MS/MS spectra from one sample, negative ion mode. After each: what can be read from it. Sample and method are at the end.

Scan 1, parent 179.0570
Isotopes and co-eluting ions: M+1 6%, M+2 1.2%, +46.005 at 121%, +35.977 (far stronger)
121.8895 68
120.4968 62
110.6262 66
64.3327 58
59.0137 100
Tentative composition C7H7N4O2-. A better scan would help confirm this. Some main peaks are unassigned, so the spectrum may be mixed. tR 575 s. Collision energy 53.

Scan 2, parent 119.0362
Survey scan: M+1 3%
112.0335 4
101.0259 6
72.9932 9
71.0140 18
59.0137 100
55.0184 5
Tentative composition C5H3N4-. Another ion of the same compound would help confirm this. Some main peaks are unassigned, so the spectrum may be mixed. tR 575 s. Collision energy 53.

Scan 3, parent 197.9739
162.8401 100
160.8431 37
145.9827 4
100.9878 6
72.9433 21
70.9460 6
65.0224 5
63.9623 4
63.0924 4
Likely inorganic or metal-containing ion. Estimated probability 0.80. The spectrum may be mixed. tR 585 s. Collision energy 53.

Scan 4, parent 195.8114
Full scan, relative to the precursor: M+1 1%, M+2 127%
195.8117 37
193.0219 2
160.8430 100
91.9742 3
Likely inorganic or metal-containing ion. Estimated probability 0.65. tR 578 s. Collision energy 53.

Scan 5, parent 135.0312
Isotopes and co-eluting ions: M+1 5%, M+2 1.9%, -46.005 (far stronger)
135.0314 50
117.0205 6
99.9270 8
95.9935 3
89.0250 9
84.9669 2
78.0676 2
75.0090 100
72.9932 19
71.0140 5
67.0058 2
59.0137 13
Unknown. tR 588 s. Collision energy 53.

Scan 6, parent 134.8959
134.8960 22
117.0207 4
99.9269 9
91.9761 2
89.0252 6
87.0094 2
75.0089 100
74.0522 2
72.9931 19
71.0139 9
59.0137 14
Likely inorganic or metal-containing ion. A better scan would help confirm this. Estimated probability 0.78. The spectrum may be mixed. tR 582 s. Collision energy 53.

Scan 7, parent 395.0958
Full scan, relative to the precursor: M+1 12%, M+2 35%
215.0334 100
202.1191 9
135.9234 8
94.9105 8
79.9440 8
Neutral losses: C6H12O6 to 215.0334. Formula candidates: C12H24ClO12- (score 0.19, explains 46%). tR 572 s. Collision energy 53.

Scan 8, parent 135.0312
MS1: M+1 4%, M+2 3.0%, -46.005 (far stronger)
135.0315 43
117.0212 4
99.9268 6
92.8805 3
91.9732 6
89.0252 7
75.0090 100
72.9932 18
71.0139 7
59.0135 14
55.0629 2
Unassigned. tR 565 s. Collision energy 53.

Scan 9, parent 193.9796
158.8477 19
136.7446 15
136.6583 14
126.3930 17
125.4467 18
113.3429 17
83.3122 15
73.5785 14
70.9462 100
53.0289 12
Likely inorganic or metal-containing ion. A better scan would help confirm this. Estimated probability 0.78. tR 569 s. Collision energy 53.

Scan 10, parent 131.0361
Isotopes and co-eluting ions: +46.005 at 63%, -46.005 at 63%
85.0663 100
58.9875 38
Tentative composition C6H3N4-. Another ion of the same compound would help confirm this. Some main peaks are unassigned, so the spectrum may be mixed. tR 582 s. Collision energy 53.

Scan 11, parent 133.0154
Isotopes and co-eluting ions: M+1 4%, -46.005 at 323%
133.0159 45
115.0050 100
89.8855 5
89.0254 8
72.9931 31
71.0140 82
Neutral losses: H2O to 115.0050. tR 572 s. Collision energy 53.

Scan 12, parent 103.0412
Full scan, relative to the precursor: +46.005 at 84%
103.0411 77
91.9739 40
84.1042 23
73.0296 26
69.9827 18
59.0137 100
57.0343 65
Unassigned. tR 571 s. Collision energy 53.

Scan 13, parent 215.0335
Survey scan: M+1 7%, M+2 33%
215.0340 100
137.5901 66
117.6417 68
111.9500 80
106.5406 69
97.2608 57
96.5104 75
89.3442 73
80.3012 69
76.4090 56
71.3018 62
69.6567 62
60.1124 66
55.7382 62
Tentative composition C7H8ClN4O2-. Another ion of the same compound would help confirm this. Some main peaks are unassigned, so the spectrum may be mixed. tR 584 s. Collision energy 53.

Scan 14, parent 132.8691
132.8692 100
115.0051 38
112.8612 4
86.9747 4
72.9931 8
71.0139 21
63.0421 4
Not annotated. tR 566 s. Collision energy 53.

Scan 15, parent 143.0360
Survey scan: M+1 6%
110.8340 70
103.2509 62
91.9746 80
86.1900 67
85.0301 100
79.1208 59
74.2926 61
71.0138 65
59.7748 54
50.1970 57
Tentative composition C6H7O4-. Some main peaks are unassigned, so the spectrum may be mixed. tR 575 s. Collision energy 53.

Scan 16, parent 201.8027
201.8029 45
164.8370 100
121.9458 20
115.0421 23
Likely inorganic or metal-containing ion. A better scan would help confirm this. Estimated probability 0.78. tR 566 s. Collision energy 53.

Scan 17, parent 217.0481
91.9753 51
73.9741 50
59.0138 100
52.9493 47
Tentative composition C6H14ClO6-. A better scan would help confirm this. The spectrum may be mixed. tR 566 s. Collision energy 53.

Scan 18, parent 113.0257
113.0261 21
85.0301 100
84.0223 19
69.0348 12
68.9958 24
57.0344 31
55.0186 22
No annotation. tR 572 s. Collision energy 53.

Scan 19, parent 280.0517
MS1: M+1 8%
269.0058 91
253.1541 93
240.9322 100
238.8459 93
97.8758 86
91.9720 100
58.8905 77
Likely inorganic or metal-containing ion. Estimated probability 0.65. tR 568 s. Collision energy 53.

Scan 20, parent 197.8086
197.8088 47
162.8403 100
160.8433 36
Likely inorganic or metal-containing ion. Estimated probability 0.65. tR 578 s. Collision energy 53.

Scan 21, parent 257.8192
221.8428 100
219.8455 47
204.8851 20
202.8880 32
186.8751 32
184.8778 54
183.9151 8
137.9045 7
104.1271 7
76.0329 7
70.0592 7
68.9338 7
Likely inorganic or metal-containing ion. Estimated probability 0.80. tR 565 s. Collision energy 53.

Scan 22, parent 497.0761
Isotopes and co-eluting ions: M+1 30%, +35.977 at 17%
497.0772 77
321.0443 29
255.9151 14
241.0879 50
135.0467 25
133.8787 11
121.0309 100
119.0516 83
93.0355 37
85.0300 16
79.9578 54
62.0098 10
Formula candidates: C28H15F2N2O3S- (score 0.39, explains 84%). tR 582 s. Collision energy 53.

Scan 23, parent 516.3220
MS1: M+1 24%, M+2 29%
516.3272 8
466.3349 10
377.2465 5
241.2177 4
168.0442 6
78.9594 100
Formula candidates: C23H52NO7P2- (score 0.39, explains 84%); C24H52ClNO6P- (score 0.19, explains 84%). tR 565 s. Collision energy 53.

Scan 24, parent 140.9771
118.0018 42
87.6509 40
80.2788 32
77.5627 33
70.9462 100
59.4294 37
Likely inorganic or metal-containing ion. A better scan would help confirm this. Estimated probability 0.78. tR 569 s. Collision energy 53.

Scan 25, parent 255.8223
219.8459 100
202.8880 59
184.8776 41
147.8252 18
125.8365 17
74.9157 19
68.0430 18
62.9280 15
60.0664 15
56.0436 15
Likely inorganic or metal-containing ion. Estimated probability 0.80. tR 588 s. Collision energy 53.

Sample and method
Species: Rattus norvegicus
Acquired on: Thermo Q Exactive Orbitrap
Study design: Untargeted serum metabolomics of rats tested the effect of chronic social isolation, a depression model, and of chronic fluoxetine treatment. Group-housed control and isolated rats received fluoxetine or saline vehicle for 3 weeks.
Material: serum
Dose: 15 mg/kg/day
Time: 3 weeks treatment
Treatment: fluoxetine
Health: chronic social isolation (depression model)
Dataset: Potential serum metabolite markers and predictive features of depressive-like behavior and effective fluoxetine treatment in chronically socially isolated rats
